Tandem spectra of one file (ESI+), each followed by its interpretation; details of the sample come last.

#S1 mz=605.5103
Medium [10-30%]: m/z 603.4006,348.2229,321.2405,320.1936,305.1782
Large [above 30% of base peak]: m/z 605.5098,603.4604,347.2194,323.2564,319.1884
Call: C36H70NaO5+; most likely C36H70O5 as [M+Na]+. No structure assigned. Another ion of the same compound would help confirm this. (p = 0.85). RT 9.3 min.

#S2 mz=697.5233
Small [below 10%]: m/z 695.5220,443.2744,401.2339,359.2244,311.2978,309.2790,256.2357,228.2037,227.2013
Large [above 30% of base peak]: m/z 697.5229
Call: Composition C38H74NaO9+; not identified further. Another ion of the same compound would help confirm this. RT 9.3 min.

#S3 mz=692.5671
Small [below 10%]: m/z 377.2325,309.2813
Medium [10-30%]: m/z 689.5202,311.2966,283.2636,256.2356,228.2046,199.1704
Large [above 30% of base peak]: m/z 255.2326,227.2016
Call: C38H78NO9+; most likely C38H74O9 as [M+NH4]+. No structure assigned. (p = 0.89). RT 9.3 min.
Possible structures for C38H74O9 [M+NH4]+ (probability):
  CCCCCCCCCCCCCC(=O)OCCOCCOCCOCCOCCOCCOC(=O)CCCCCCCCCCC (in silico): 0.22
  other: 0.78

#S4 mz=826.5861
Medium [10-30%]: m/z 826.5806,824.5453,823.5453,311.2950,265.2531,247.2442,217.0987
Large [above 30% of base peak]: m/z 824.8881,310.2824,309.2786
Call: Not annotated. RT 9.4 min.

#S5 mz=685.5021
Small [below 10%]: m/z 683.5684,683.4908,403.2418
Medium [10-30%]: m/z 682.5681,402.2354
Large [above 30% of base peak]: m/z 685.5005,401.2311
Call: Tentative composition C40H70NaO7+. (p = 0.64). RT 9.4 min.

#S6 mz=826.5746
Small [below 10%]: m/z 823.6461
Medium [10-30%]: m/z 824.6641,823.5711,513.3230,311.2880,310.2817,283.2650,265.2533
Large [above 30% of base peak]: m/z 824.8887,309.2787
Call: No annotation. RT 9.4 min.

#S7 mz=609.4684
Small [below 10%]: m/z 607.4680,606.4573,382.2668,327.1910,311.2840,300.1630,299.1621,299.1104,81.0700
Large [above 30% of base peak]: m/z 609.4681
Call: By mass alone: 81.0700 C6H9+. RT 9.4 min.

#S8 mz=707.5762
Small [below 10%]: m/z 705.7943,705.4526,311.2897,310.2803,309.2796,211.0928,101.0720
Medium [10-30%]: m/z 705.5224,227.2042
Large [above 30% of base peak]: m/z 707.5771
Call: By mass alone: 101.0720 C4H9N2O+. RT 9.5 min.

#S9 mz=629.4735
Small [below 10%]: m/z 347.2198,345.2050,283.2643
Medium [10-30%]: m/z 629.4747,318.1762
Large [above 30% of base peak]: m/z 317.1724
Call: Tentative composition C37H66NaO6+. Another ion of the same compound would help confirm this. (p = 0.53). RT 9.5 min.

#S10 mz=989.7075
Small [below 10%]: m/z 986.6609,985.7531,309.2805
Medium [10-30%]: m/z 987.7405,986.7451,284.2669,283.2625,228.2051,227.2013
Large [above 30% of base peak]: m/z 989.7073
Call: Tentative composition C52H102NaO15+. Another ion of the same compound would help confirm this. RT 9.5 min.

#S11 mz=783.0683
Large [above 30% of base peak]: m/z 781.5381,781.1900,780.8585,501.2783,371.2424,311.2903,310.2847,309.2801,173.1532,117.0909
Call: Unknown. RT 9.5 min.

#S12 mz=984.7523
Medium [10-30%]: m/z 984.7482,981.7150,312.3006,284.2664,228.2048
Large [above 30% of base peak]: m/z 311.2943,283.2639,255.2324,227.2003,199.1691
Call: Tentatively CCCCCCCCCCCCCCCC(=O)OCCOCCOCCOCCOCCOCCOCCOCCOCCOCCOCCOCCOC(=O)CCCCCCCCCCC or a related isomer (C52H102O15, [M+NH4]+). Likely class: Glycerolipids. (p = 0.52). RT 9.5 min.
Possible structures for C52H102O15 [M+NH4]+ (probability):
  CCCCCCCCCCCCCCCC(=O)OCCOCCOCCOCCOCCOCCOCCOCCOCCOCCOCCOCCOC(=O)CCCCCCCCCCC: 0.28
  CCCCCCCCCCCCCCCCCC(=O)OCCOCCOCCOCCOCCOCCOCCOCCOCCOCCOCCOCCOC(=O)CCCCCCCCC: 0.23
  other: 0.49

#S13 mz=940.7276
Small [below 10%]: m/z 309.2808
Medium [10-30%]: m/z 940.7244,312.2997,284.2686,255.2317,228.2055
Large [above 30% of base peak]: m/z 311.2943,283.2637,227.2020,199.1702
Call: Tentatively CCCCCCCCCCCCCCCCCC(=O)OCCOCCOCCOCCOCCOCCOCCOCCOCCOCCOCCOC(=O)CCCCCCCCC or a related isomer (C50H98O14, [M+NH4]+). Likely class: Glycerolipids. A better scan would help confirm this. (p = 0.61). RT 9.5 min.
Possible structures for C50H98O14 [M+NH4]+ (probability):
  CCCCCCCCCCCCCCCCCC(=O)OCCOCCOCCOCCOCCOCCOCCOCCOCCOCCOCCOC(=O)CCCCCCCCC: 0.61
  CCCCCCCCCCCCCCCC(=O)OCCOCCOCCOCCOCCOCCOCCOCCOCCOCCOCCOC(=O)CCCCCCCCCCC: 0.06
  other: 0.33

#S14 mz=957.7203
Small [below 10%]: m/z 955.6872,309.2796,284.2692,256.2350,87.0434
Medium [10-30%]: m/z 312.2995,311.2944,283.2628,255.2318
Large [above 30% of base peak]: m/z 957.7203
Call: Tentative composition C52H102NaO13+. Another ion of the same compound would help confirm this. RT 9.5 min.

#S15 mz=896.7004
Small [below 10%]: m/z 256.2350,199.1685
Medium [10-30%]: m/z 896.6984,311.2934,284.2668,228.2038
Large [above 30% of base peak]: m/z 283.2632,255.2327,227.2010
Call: Tentatively CCCCCCCCCCCCCCCC(=O)OCCOCCOCCOCCOCCOCCOCCOCCOCCOCCOC(=O)CCCCCCCCCCC or a related isomer (C48H94O13, [M+NH4]+). (p = 0.59). RT 9.5 min.
Possible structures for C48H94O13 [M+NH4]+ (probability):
  CCCCCCCCCCCCCCCC(=O)OCCOCCOCCOCCOCCOCCOCCOCCOCCOCCOC(=O)CCCCCCCCCCC: 0.59
  other: 0.41

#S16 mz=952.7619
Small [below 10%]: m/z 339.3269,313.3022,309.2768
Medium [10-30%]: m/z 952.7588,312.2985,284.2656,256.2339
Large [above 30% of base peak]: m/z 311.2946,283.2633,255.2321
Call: C52H106NO13+; most likely C52H102O13 as [M+NH4]+. No structure assigned. Likely class: Glycerolipids. (p = 0.76). RT 9.6 min.
Possible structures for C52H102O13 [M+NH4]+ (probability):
  CCCCCCCCCCCCCCCC(=O)OCCOCCOCCOCCOCCOCCOCCOCCOCCOCCOC(=O)CCCCCCCCCCCCCCC: 0.45
  CCCCCCCCCCCCCCCCCC(=O)OCCOCCOCCOCCOCCOCCOCCOCCOCCOCCOC(=O)CCCCCCCCCCCCC (in silico): 0.06
  other: 0.49

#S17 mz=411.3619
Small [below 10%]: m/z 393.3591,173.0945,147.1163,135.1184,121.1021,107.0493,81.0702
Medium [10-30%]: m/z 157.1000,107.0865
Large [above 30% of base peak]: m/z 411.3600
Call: Fragment formulas: 147.1163 C11H15+, 121.1021 C9H13+, 107.0865 C8H11+, 107.0493 C7H7O+, 81.0702 C6H9+. Composition C29H47O+; not identified further. RT 9.6 min.

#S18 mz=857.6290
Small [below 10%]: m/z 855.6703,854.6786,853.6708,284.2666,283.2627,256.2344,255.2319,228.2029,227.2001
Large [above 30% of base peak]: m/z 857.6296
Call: Tentatively CCCCCCCCCCCCCCCC(=O)OCCOCCOCCOCCOCCOCCOCCOCCOCCOC(=O)CCCCCCCCCCC or a related isomer (C46H90O12, [M+Na]+). (p = 0.59). RT 9.6 min.
Possible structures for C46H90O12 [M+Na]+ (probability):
  CCCCCCCCCCCCCCCC(=O)OCCOCCOCCOCCOCCOCCOCCOCCOCCOC(=O)CCCCCCCCCCC: 0.59
  CCCCCCCCCCCCCCCCCC(=O)OCCOCCOCCOCCOCCOCCOCCOCCOCCOC(=O)CCCCCCCCC: 0.05
  other: 0.36

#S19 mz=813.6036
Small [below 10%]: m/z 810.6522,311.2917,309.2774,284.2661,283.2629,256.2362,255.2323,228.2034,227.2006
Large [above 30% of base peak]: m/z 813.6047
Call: C44H86NaO11+; most likely C44H86O11 as [M+Na]+. No structure assigned. Likely class: Glycerolipids. Another ion of the same compound would help confirm this. (p = 0.84). RT 9.6 min.

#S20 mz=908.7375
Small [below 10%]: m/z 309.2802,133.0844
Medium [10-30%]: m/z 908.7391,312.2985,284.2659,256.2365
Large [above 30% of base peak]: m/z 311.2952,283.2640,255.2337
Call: C50H102NO12+; most likely C50H98O12 as [M+NH4]+. No structure assigned. (p = 0.80). RT 9.6 min.
Possible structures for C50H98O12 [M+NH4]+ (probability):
  CCCCCCCCCCCCCCCC(=O)OCCOCCOCCOCCOCCOCCOCCOCCOCCOC(=O)CCCCCCCCCCCCCCC: 0.48
  other: 0.52

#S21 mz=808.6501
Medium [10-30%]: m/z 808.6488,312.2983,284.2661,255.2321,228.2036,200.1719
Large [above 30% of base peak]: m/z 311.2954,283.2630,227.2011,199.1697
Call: Tentative composition C44H90NO11+. (p = 0.51). RT 9.7 min.

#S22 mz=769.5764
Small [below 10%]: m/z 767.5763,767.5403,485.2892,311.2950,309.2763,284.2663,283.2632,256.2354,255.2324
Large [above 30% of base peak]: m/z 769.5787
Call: Not annotated. RT 9.7 min.

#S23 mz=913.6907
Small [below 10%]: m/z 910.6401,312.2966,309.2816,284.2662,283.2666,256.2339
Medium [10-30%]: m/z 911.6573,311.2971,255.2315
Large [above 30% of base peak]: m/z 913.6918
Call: Tentative composition C50H98NaO12+. Another ion of the same compound would help confirm this. RT 9.7 min.

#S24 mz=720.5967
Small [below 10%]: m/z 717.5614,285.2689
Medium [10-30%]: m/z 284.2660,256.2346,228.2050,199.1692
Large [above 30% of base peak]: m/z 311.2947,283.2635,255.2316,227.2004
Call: Fragments: 283.2635 C18H35O2+, 255.2316 C16H31O2+, 227.2004 C14H27O2+. [M+NH4]+ of C40H78O9; probably CCCCCCCCCCCCCCCC(=O)OCCOCCOCCOCCOCCOCCOC(=O)CCCCCCCCCCC or a near isomer. (p = 0.75). RT 9.7 min.

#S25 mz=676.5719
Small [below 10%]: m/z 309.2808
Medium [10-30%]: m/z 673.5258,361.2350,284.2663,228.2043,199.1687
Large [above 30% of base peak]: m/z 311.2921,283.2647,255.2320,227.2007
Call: Tentatively CCCCCCCCCCCCCCCC(=O)OCCOCCOCCOCCOCCOC(=O)CCCCCCCCCCC or a related isomer (C38H74O8, [M+NH4]+). (p = 0.68). RT 9.8 min.
Possible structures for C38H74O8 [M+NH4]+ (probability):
  CCCCCCCCCCCCCCCC(=O)OCCOCCOCCOCCOCCOC(=O)CCCCCCCCCCC: 0.68
  other: 0.32

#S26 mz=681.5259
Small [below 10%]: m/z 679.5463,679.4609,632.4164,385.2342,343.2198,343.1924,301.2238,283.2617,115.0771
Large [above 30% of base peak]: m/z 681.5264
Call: Composition C38H74NaO8+; not identified further. Another ion of the same compound would help confirm this. RT 9.8 min.

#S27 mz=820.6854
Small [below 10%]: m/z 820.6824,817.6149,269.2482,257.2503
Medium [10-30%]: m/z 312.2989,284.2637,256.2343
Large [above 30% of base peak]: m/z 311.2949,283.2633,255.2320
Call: Peaks explained: 311.2949 C20H39O2+, 255.2320 C16H31O2+. Tentative composition C46H94NO10+. (p = 0.70). RT 9.9 min.
Possible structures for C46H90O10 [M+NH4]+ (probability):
  CCCCCCCCCCCCCCCC(=O)OCCOCCOCCOCCOCCOCCOCCOC(=O)CCCCCCCCCCCCCCC: 0.53
  other: 0.47

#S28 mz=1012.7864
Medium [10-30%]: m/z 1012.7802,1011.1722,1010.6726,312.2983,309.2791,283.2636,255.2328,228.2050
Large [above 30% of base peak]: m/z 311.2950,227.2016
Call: Fragments: 311.2950 C20H39O2+, 283.2636 C18H35O2+, 255.2328 C16H31O2+, 227.2016 C14H27O2+. [M+NH4]+ of C54H106O15; probably CCCCCCCCCCCCCCCCCC(=O)OCCOCCOCCOCCOCCOCCOCCOCCOCCOCCOCCOCCOC(=O)CCCCCCCCCCC or a near isomer. (p = 0.71). RT 9.9 min.
Possible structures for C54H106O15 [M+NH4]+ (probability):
  CCCCCCCCCCCCCCCCCC(=O)OCCOCCOCCOCCOCCOCCOCCOCCOCCOCCOCCOCCOC(=O)CCCCCCCCCCC: 0.71
  other: 0.29

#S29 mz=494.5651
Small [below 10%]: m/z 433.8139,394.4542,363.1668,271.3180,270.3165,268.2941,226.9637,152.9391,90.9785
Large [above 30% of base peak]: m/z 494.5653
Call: Tentatively Dihexadecyldimethylammonium, CCCCCCCCCCCCCCCC[N+](C)(C)CCCCCCCCCCCCCCCC or a related isomer (C34H72N, [M]+). RT 10.0 min.

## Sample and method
Species: Homo sapiens
Mass spectrometer: maXis
Preparation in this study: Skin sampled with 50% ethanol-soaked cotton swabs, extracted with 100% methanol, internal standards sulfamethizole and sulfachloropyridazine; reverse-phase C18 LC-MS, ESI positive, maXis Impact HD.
Time: lab visit
Clinical group: transplant recipients, chronic illness
Treatment: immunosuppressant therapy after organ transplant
Extract: methanol 100%
Material: face skin swab
Method: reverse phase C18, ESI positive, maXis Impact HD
Side: Right
Data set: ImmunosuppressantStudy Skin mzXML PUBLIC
